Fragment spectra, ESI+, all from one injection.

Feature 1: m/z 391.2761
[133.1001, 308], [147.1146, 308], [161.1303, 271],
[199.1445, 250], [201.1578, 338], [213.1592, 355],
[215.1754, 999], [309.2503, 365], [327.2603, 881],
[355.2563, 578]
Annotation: Mass differences fit 2 H2O to 355.2563, CH2O2 + H2O to 327.2603. No confident formula. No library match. RT 7.4 min.

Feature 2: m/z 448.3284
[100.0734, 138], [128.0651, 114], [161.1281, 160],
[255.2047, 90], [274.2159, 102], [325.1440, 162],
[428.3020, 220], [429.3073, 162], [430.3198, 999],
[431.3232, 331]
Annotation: Mass differences fit H2O to 430.3198. No confident formula. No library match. RT 5.6 min.

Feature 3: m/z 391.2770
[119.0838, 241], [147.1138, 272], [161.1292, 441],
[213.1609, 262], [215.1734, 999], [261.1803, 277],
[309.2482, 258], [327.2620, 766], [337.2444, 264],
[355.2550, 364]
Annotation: Mass differences fit 2 H2O to 355.2550, 3 H2O to 337.2444, CH2O2 + H2O to 327.2620. Candidate ion formulas, none certain: C19H39N2O6+, score 0.18. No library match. RT 7.4 min.

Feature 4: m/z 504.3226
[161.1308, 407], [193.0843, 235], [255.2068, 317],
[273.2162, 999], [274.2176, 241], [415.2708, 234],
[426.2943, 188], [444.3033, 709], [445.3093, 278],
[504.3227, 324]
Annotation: Mass differences fit C2H4O2 to 444.3033. No confident formula. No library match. RT 6.4 min.

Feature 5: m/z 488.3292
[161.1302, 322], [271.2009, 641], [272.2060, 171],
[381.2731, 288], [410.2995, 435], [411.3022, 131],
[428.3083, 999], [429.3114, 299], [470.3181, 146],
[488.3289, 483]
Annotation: Mass differences fit H2O to 470.3181, C2H4O2 to 428.3083. No confident formula. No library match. RT 6.5 min.

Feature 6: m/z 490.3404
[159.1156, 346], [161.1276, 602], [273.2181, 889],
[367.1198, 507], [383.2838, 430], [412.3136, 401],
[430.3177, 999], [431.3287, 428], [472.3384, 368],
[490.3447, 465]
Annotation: Mass differences fit C2H4O2 to 430.3177. No confident formula. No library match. RT 6.1 min.

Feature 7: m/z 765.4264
[133.0858, 999] (C6H13O3+), [175.0962, 263] (C8H15O4+), [177.1109, 478] (C8H17O4+),
[305.1538, 189] (C21H21O2+), [349.1819, 187], [393.2067, 175] (C25H29O4+),
[525.2875, 194] (C24H45O12+), [762.4069, 528], [762.9054, 330],
[763.4042, 266]
Annotation: Ion formula probably C37H65O16+. This scan alone may not settle the call. Confidence 0.76. RT 5.1 min.
Possible structures for C37H64O16 [M+H]+ (probability): O=C(O)CCCCC(=O)OCCOCCOCCOCCOCCOCCOCCOCCOCCOCCOCCOCCOCc1ccccc1, p=11%; not listed, p=89%

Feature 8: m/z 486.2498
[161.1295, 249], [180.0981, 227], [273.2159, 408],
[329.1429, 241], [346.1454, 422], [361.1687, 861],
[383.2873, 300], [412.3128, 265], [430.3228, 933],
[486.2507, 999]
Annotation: No confident formula. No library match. RT 6.2 min.

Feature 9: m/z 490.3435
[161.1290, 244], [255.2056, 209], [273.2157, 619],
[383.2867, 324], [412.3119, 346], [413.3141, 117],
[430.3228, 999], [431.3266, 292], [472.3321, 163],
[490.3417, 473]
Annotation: Mass differences fit H2O to 472.3321, C2H4O2 to 430.3228. No confident formula. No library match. RT 6.2 min.

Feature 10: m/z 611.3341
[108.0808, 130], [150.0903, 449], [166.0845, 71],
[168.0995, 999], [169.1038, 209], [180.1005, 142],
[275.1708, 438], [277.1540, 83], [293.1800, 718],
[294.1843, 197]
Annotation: Ion formula probably C33H45N4O7+. The selected precursor is its M+2 isotope peak. Confidence 0.56. RT 6.5 min.

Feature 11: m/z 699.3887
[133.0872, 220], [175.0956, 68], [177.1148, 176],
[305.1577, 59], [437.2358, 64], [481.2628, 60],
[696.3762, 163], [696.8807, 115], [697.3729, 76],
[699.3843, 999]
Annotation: Candidate ion formulas, none certain: C41H52FN4O5+, score 0.36. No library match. RT 5.0 min.

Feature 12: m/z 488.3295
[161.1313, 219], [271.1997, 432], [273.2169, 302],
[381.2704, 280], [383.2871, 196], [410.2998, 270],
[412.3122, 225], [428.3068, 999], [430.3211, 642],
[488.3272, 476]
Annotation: Mass differences fit C2H4O2 to 428.3068. No confident formula. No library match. RT 6.6 min.

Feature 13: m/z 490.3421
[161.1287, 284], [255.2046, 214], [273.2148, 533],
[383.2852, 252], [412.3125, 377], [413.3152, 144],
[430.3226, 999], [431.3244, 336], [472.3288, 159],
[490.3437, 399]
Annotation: Mass differences fit H2O to 472.3288, C2H4O2 to 430.3226. No confident formula. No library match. RT 6.2 min.

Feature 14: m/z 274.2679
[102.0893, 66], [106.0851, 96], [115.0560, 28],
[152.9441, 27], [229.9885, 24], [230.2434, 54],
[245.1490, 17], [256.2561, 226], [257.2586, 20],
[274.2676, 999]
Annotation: Mass differences fit H2O to 256.2561. No confident formula. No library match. RT 7.0 min.

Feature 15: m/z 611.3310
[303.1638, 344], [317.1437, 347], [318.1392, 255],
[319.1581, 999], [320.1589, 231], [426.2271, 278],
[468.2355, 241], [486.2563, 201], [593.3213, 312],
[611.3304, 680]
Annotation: Mass differences fit H2O to 593.3213. No confident formula. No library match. RT 5.8 min.

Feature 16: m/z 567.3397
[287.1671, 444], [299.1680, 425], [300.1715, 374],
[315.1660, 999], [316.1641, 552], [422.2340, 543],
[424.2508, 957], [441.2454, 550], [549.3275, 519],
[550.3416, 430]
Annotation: Mass differences fit H2O to 549.3275. Candidate ion formulas, none certain: C26H52N2O9P+, score 0.16; C28H47N4O8+, score 0.16. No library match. RT 5.9 min.

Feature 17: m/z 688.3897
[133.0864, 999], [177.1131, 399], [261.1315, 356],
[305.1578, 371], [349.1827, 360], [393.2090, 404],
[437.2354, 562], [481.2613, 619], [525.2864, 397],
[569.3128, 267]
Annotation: Candidate ion formulas, none certain: C34H58NO13+, score 0.15. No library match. RT 5.0 min.

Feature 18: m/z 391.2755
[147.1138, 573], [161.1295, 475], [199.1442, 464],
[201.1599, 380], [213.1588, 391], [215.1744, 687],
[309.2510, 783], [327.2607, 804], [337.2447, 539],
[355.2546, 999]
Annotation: Mass differences fit 2 H2O to 355.2546, 3 H2O to 337.2447, CH2O2 + H2O to 327.2607. No confident formula. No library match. RT 7.5 min.

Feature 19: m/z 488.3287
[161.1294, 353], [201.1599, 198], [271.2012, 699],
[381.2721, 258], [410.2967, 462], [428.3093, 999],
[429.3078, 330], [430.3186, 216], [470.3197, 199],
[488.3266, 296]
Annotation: Mass differences fit H2O to 470.3197, C2H4O2 to 428.3093. No confident formula. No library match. RT 6.5 min.

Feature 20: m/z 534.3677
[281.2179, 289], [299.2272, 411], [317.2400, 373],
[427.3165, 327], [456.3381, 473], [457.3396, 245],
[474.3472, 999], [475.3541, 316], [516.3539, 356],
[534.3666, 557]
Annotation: Mass differences fit H2O to 516.3539, C2H4O2 to 474.3472. No confident formula. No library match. RT 6.2 min.

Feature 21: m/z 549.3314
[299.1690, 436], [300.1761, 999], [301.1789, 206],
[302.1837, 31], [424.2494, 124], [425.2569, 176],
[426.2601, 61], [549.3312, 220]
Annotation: Ion formula probably C32H43N4O4+. The selected precursor is its M+2 isotope peak. Confidence 0.53. RT 6.0 min.

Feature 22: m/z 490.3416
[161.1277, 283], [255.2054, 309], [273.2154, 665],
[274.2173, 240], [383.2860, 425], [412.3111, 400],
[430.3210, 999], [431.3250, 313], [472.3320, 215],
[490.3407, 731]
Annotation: Mass differences fit H2O to 472.3320, C2H4O2 to 430.3210. No confident formula. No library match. RT 6.1 min.

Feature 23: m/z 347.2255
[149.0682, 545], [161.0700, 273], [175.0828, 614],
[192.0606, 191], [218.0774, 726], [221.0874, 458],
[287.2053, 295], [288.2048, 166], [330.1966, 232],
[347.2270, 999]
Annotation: Mass differences fit NH3 to 330.1966, C2H4O2 to 287.2053. No confident formula. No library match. RT 7.1 min.

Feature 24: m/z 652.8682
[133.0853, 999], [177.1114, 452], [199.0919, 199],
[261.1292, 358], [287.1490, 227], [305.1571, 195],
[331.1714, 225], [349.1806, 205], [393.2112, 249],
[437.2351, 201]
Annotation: No confident formula. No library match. RT 4.9 min.

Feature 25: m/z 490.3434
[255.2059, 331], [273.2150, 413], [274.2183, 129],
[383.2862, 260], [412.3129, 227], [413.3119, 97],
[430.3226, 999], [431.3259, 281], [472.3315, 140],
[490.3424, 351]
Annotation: Mass differences fit H2O to 472.3315, C2H4O2 to 430.3226. No confident formula. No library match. RT 6.7 min.

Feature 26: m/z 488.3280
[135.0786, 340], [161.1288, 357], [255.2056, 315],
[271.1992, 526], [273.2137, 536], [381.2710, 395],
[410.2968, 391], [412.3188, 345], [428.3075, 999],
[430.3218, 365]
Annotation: Mass differences fit C2H4O2 to 428.3075. No confident formula. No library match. RT 6.4 min.

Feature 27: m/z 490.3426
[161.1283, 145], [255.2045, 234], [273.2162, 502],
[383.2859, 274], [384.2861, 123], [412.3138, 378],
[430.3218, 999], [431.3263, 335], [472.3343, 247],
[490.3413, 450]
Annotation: Mass differences fit H2O to 472.3343, C2H4O2 to 430.3218. No confident formula. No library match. RT 6.7 min.

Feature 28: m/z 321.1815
[108.0820, 804] (C7H10N+), [126.0923, 188] (C7H12NO+ (C10H13NO3 lost)), [136.0760, 745] (C8H10NO+ (C9H15NO3 lost)),
[150.0920, 999] (C9H12NO+ (C8H13NO3 lost)), [151.0951, 124], [168.1025, 589] (C9H14NO2+ (C8H11NO2 lost)),
[178.0863, 373] (C10H12NO2+ (C7H13NO2 lost)), [196.0963, 256] (C10H14NO3+ (C7H11NO lost)), [233.1647, 119] (C14H21N2O+ (C3H4O3 lost)),
[261.1585, 80] (C15H21N2O2+ (C2H4O2 lost))
Annotation: C17H25N2O4+; most likely C17H24N2O4 as [M+H]+. No structure assigned. Confidence 0.90. RT 5.1 min.

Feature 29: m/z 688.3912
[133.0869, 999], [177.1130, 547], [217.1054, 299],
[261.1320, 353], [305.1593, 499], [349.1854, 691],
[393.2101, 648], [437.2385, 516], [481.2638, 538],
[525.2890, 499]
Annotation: Candidate ion formulas, none certain: C34H58NO13+, score 0.22. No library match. RT 5.0 min.

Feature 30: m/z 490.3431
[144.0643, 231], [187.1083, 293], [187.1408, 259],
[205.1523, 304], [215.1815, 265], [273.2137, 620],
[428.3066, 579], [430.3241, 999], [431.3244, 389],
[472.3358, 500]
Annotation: Mass differences fit H2O to 472.3358, C2H4O2 to 430.3241. No confident formula. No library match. RT 7.0 min.

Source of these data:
Sample origin: Homo sapiens
MS platform: maXis
Study design: MS/MS data were collected from human stool samples in a time course study.
Material: stool
Method: maXis instrument, MS/MS
Data set: Human Stool Study from Human Stool
